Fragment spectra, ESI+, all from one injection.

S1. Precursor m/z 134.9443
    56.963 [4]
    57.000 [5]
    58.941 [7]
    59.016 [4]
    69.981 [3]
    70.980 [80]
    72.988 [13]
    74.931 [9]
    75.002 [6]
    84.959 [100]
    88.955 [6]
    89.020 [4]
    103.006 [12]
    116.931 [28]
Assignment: Likely inorganic or metal-containing ion. Observed at 8.9 min.

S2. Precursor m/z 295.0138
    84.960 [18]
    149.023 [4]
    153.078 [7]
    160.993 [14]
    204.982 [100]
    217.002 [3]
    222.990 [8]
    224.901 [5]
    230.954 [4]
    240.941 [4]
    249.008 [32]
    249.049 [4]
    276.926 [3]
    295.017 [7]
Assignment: Likely inorganic or metal-containing ion. Observed at 8.7 min.

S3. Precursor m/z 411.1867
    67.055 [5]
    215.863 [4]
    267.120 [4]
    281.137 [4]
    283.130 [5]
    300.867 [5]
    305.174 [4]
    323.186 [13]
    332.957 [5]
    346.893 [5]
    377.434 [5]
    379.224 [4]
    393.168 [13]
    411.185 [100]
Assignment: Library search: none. Formula: undetermined. Observed at 9.0 min.

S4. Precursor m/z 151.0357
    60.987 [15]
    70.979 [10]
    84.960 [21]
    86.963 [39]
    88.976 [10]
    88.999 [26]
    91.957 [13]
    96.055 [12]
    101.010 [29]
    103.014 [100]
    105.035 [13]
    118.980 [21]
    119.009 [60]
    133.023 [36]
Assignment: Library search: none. Formula: undetermined. Neutral losses: CH4O to 119.009. Observed at 9.2 min.

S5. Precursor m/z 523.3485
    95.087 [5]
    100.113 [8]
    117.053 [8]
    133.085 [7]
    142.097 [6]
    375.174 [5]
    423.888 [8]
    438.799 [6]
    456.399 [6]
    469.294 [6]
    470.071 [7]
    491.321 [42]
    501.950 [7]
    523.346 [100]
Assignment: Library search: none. Formula: undetermined. Neutral losses: CH4O to 491.321. Observed at 9.3 min.

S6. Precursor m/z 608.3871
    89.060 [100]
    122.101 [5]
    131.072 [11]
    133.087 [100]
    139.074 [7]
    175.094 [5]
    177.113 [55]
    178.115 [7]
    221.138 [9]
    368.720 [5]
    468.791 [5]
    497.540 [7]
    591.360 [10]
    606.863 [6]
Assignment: [M+NH4]+ of C26H54O14, probably HO-PEG13-OH, OCCOCCOCCOCCOCCOCCOCCOCCOCCOCCOCCOCCOCCO. A better scan would help confirm this. Observed at 9.3 min.
Possible structures for C26H54O14 [M+NH4]+ (probability): 0.79 HO-PEG13-OH, OCCOCCOCCOCCOCCOCCOCCOCCOCCOCCOCCOCCOCCO | 0.21 something else
Assigned peaks: 591.360: C26H55O14+ loss of NH3 | 221.138: C10H21O5+ from *CCOCCOCCOCCOCCO | 177.113: C8H17O4+ from *CCOCCOCCOCCO | 133.087: C6H13O3+ from *CCOCCOCCO | 89.060: C4H9O2+ from *CCOCCO

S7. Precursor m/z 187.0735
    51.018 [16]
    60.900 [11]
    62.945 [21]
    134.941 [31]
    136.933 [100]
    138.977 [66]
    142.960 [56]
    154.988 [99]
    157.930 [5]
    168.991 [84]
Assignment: Ion formula probably C10H12NaO2+. Another ion of the same compound would help confirm this. Much of the strong signal is not assigned to this ion. Observed at 9.1 min.

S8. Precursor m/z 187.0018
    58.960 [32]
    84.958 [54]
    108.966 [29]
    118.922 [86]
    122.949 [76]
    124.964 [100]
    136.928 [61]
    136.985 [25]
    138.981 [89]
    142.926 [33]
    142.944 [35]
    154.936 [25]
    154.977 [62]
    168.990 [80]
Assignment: Ion formula probably C4H12O2PS2+. Much of the strong signal is not assigned to this ion. Observed at 9.3 min.

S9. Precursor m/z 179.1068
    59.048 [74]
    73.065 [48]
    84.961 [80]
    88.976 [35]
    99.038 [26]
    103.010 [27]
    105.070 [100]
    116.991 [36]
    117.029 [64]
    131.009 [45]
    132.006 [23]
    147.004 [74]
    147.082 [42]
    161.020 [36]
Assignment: Likely formula C11H14O2 ([M+H]+, ion C11H15O2+). Much of the strong signal is not assigned to this ion. Observed at 9.2 min.

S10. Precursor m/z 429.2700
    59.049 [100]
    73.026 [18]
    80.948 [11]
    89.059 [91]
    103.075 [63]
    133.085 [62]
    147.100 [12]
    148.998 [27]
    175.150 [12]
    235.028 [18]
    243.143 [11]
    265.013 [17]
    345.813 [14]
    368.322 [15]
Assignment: Ion formula probably C19H41O10+. Observed at 9.0 min.

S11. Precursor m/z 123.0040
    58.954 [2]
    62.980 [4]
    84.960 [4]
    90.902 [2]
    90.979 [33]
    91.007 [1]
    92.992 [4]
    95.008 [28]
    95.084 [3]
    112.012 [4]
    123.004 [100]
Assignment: Likely inorganic or metal-containing ion. Observed at 9.1 min.

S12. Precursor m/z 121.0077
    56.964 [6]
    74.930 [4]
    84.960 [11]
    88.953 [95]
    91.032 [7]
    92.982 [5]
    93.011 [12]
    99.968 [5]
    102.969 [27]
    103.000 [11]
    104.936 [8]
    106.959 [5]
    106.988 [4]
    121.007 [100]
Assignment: Likely inorganic or metal-containing ion. Observed at 8.8 min.

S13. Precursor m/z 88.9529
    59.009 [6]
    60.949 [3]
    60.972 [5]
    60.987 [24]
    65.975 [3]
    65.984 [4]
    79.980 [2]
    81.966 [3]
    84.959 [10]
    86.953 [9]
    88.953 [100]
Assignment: Likely inorganic or metal-containing ion. Observed at 9.2 min.

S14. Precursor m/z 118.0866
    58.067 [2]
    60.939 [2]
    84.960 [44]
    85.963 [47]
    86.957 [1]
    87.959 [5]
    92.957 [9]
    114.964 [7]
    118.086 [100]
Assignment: Likely inorganic or metal-containing ion. Observed at 9.3 min.

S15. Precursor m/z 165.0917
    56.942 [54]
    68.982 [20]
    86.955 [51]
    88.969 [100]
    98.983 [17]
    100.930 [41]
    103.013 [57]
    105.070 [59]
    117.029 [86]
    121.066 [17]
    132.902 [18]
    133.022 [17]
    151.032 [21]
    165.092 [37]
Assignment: Ion formula probably C10H13O2+. A better scan would help confirm this. Much of the strong signal is not assigned to this ion. Observed at 9.0 min.

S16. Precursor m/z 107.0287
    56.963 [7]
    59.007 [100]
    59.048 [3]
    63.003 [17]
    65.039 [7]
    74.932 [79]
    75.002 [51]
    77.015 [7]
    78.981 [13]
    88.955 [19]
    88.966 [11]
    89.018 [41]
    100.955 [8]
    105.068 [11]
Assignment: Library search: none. Formula: undetermined. Neutral losses: H2O to 89.018, CH4O to 75.002. Observed at 9.2 min.

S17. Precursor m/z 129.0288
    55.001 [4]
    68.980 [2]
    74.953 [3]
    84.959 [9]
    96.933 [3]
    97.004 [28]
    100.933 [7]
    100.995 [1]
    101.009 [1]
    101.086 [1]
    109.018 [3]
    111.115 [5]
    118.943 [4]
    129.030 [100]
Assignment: Likely inorganic or metal-containing ion. A better scan would help confirm this. Observed at 9.2 min.

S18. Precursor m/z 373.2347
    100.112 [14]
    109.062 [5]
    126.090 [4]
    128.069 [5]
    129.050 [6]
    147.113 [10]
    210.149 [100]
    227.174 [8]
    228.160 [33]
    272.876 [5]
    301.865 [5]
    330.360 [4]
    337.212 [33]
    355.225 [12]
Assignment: Tentatively O=C(O)CCCCC(=O)NCCCCCCNC(=O)CCCCC(=O)O (C18H32N2O6, [M+H]+). Observed at 9.0 min.
Possible structures for C18H32N2O6 [M+H]+ (probability): 0.65 O=C(O)CCCCC(=O)NCCCCCCNC(=O)CCCCC(=O)O | 0.04 CC1(C)OC(=O)N(CCCCCCN2C(=O)OC(C)(C)C2(C)O)C1(C)O | 0.31 something else
Assigned peaks: 355.225: C18H31N2O5+ loss of H2O | 337.212: C18H29N2O4+ loss of 2 H2O | 228.160: C12H22NO3+ | 210.149: C12H20NO2+ | 147.113: C6H15N2O2+ | 100.112: C6H14N+

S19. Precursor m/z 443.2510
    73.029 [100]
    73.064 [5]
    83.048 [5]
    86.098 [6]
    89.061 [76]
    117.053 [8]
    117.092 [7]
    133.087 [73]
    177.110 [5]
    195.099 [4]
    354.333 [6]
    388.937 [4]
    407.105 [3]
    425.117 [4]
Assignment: Likely formula C19H38O11 ([M+H]+, ion C19H39O11+). Observed at 8.7 min.
Possible structures for C19H38O11 [M+H]+ (probability): 0.17 O=COCCOCCOCCOCCOCCOCCOCCOCCOCCO (in silico) | 0.05 O=C(O)CCOCCOCCOCCOCCOCCOCCOCCOCCO | 0.78 something else
Assigned peaks: 133.087: C6H13O3+ | 117.092: C6H13O2+ | 89.061: C4H9O2+ | 73.064: C4H9O+ | 73.029: C3H5O2+

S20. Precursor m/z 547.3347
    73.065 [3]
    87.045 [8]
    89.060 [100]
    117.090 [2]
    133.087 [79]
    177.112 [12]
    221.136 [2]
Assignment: [M+H]+ of C24H50O13; probably dodecaethylene glycol, OCCOCCOCCOCCOCCOCCOCCOCCOCCOCCOCCOCCO or a near isomer. Observed at 9.1 min.
Possible structures for C24H50O13 [M+H]+ (probability): 0.42 dodecaethylene glycol, OCCOCCOCCOCCOCCOCCOCCOCCOCCOCCOCCOCCO | 0.58 something else
Assigned peaks: 177.112: C8H17O4+ | 133.087: C6H13O3+ | 89.060: C4H9O2+ | 87.045: C4H7O2+

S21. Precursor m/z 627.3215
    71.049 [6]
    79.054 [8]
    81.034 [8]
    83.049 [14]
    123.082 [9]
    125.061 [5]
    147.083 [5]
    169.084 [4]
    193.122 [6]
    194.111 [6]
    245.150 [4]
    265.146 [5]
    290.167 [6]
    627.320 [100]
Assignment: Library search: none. Formula: undetermined. Observed at 9.2 min.

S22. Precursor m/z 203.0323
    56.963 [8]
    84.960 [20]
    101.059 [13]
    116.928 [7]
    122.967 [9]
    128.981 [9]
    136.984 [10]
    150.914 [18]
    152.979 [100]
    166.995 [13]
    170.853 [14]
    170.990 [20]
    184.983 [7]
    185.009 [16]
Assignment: Likely inorganic or metal-containing ion. A better scan would help confirm this. Observed at 8.8 min.

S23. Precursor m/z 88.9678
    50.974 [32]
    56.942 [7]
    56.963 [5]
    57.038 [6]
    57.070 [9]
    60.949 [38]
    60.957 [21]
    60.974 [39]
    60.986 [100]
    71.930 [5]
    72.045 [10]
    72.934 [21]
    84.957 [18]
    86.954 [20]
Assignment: Likely inorganic or metal-containing ion. A better scan would help confirm this. Observed at 9.3 min.

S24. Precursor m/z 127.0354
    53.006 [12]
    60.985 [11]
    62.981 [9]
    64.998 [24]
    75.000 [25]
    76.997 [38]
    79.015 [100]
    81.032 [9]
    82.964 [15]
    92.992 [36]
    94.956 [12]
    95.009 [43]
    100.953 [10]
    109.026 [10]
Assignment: Likely magnesium adduct ion: MgC3H7N2O2+. A better scan would help confirm this. Observed at 8.8 min.

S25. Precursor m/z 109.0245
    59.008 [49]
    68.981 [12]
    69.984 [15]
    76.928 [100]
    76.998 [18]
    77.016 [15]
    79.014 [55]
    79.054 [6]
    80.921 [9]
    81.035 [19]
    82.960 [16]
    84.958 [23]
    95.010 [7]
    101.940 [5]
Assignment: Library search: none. Formula: undetermined. Neutral losses: CH2O to 79.014, CH4O to 76.998. Observed at 8.9 min.

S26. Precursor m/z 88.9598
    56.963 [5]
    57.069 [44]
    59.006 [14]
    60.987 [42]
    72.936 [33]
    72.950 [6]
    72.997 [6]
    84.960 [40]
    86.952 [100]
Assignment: Likely inorganic or metal-containing ion. Observed at 9.2 min.

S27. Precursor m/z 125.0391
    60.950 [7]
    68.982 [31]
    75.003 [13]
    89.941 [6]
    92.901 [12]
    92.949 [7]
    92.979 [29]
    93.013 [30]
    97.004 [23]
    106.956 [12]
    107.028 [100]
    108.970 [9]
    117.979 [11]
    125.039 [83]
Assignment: Likely aluminium adduct ion: AlC2H10O4+. Observed at 8.8 min.

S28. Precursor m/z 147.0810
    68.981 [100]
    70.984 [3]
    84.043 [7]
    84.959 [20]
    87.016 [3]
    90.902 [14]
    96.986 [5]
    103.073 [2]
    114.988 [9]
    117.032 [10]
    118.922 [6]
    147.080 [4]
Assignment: Ion formula probably C10H11O+. Much of the strong signal is not assigned to this ion. Observed at 9.1 min.

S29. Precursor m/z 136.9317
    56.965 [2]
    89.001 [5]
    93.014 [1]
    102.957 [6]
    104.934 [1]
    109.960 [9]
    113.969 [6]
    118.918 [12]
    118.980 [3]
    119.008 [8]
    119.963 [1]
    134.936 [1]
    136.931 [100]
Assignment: Likely inorganic or metal-containing ion. A better scan would help confirm this. Observed at 8.9 min.

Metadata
Organism: Mus musculus
Acquired on: 6545 Q-TOF LC/MS
Sample: treatment: LPS ARDS plus IL4 engineered EVs; health: ARDS model; material: bronchoalveolar lavage fluid; extract: chloroform-methanol-water (1:3:1); latitude and longitude as deposited: 40.00 N, 83.02 W
Title: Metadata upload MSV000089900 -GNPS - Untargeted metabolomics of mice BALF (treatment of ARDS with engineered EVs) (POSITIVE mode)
